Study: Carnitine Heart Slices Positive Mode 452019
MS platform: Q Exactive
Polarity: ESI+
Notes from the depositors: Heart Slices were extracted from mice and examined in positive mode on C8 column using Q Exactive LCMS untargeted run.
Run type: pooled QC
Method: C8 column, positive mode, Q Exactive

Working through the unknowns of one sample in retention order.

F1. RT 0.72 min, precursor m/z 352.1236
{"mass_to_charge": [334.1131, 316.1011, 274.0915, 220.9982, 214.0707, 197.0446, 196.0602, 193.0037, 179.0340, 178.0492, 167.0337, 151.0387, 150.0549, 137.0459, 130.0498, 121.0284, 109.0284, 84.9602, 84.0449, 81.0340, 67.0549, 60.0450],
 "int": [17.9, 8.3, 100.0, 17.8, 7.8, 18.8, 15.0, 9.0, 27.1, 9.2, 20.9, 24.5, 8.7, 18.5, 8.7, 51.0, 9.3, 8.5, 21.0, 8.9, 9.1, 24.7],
 "assignment": ["C13H20NO9+ (loss of H2O)", "", "", "", "C9H12NO5+ (loss of C4H10O5)", "", "", "", "C9H7O4+ (loss of C4H15NO6)", "", "C8H7O4+ (loss of C5H15NO6)", "C8H7O3+", "C8H8NO2+", "", "C5H8NO3+", "C7H5O2+", "C6H5O2+", "", "C4H6NO+", "C5H5O+", "C5H7+", "C2H6NO+"]}
Best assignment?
Ion C13H22NO10+, likely [M+H]+ of C13H21NO10; structure open.
Candidates for C13H21NO10 [M+H]+, with the chance of each: N-Acetyl-9-O-acetylneuraminic acid, CC(=O)NC1C(O)CC(O)(C(=O)O)OC1C(O)C(O)COC(C)=O, p=0.28; CC(=O)NC1C(OC(C)=O)CC(O)(C(=O)O)OC1C(O)C(O)CO, p=0.12; 7-O-Acetyl-N-acetylneuraminic acid, CC(=O)NC1C(O)CC(O)(C(=O)O)OC1C(OC(C)=O)C(O)CO, p=0.07; CC(=O)NC1C(O)CC(OC(C)=O)(C(=O)O)OC1C(O)C(O)CO, p=0.04; CC(=O)N(C(C)=O)C1C(O)CC(O)(C(=O)O)OC1C(O)C(O)CO, p=0.03; not listed, p=0.46

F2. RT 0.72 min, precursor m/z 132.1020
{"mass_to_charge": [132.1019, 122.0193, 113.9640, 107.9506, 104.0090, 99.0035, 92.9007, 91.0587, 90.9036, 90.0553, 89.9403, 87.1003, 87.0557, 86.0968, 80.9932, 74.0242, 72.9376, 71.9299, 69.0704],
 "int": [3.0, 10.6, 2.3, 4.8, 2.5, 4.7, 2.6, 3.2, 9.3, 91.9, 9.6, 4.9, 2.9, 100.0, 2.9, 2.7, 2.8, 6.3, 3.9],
 "assignment": ["C6H14NO2+ precursor", "", "", "", "", "", "", "", "", "C3H8NO2+ (loss of C3H6)", "", "", "", "C5H12N+ (loss of CH2O2)", "", "", "", "", ""]}
Identity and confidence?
Ion C6H14NO2+, likely [M+H]+ of C6H13NO2; structure open. This scan alone may not settle the call.
Candidates for C6H13NO2 [M+H]+, with the chance of each: Leucine, CC(C)CC(N)C(=O)O, p=0.10; 2-(propan-2-ylamino)propanoic acid, CC(C)NC(C)C(=O)O, p=0.03; not listed, p=0.87

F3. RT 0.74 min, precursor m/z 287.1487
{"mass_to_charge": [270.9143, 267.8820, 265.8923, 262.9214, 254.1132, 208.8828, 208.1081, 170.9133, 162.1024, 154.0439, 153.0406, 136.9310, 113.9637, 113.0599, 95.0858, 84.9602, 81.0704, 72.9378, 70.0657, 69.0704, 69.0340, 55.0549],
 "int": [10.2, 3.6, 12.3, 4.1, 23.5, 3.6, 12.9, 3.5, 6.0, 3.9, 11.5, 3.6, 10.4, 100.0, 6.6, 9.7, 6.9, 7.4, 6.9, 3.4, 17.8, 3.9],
 "assignment": ["", "", "", "", "", "", "", "", "", "", "C4H9O6+ (loss of C10H14)", "", "", "C6H9O2+ (loss of C8H14O4)", "C7H11+ (loss of C7H12O6)", "", "C6H9+", "", "", "", "C4H5O+", ""]}
Best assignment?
Ion C14H23O6+, likely [M+H]+ of C14H22O6; structure open. This scan alone may not settle the call.
Candidates for C14H22O6 [M+H]+, with the chance of each: C=C(C)C(=O)OCCOCCOCCOC(=O)C(=C)C, p=0.39; not listed, p=0.61

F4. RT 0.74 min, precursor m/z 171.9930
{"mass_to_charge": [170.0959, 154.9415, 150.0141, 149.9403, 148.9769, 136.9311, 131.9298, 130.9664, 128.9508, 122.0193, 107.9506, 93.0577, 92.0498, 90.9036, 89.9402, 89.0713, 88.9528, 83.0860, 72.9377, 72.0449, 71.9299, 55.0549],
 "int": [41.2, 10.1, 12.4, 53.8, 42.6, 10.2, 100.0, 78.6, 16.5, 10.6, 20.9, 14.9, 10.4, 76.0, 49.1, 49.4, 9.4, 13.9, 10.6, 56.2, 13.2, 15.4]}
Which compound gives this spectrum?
Likely inorganic or metal-containing ion.

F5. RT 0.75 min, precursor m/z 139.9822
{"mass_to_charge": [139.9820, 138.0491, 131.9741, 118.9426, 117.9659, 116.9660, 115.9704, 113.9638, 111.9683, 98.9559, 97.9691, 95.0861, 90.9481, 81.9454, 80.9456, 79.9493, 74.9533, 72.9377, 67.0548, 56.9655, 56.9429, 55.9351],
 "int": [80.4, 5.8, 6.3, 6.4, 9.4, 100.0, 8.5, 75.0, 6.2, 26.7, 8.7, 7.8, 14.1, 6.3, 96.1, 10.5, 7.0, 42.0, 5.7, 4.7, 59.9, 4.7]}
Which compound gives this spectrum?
Likely inorganic or metal-containing ion.

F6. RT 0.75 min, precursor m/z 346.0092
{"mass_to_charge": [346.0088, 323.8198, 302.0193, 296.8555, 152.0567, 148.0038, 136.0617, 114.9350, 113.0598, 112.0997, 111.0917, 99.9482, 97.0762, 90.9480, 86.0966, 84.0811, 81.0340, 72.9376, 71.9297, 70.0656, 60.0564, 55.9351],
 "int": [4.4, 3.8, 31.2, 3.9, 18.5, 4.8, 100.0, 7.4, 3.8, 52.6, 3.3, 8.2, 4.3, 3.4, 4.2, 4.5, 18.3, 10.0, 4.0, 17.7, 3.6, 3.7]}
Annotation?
By mass alone: 81.0340 C5H5O+, 70.0656 C4H8N+. Possible markers: 70.0656 (proline immonium).

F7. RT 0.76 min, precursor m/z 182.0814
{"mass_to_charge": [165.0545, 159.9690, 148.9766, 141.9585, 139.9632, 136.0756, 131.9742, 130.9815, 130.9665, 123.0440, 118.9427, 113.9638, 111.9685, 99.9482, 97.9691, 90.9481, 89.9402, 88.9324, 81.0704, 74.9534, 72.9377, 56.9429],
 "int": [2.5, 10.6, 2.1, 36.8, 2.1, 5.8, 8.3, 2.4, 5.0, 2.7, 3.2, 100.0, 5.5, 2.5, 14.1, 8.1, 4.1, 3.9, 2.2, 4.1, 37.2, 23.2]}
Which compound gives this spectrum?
Ion formula probably C9H12NO3+. This scan alone may not settle the call. Much of the strong signal is not assigned to this ion.

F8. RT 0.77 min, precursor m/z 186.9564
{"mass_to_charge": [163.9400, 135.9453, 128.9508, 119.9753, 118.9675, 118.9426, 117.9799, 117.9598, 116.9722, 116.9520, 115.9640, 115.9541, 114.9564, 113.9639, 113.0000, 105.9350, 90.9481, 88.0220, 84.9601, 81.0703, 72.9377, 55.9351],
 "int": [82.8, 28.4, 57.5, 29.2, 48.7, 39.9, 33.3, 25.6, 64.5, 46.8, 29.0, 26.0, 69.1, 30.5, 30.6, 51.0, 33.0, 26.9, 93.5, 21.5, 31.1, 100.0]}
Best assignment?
Likely inorganic or metal-containing ion.
